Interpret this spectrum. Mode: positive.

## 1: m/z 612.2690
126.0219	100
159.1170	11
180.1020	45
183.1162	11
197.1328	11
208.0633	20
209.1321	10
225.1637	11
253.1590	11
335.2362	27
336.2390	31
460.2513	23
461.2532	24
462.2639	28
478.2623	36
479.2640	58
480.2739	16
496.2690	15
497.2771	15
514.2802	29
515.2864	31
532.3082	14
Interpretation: C26H47N2O10S2+; most likely C26H43NO10S2 as [M+NH4]+. No structure assigned. The selected precursor is its M+1 isotope peak. Retention 5.6 min.

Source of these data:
Organism: Mus musculus
Instrument: Q Exactive
Sample: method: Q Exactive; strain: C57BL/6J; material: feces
Data set: Hyperglycemic Gut Antibiotic Resilience
Keywords: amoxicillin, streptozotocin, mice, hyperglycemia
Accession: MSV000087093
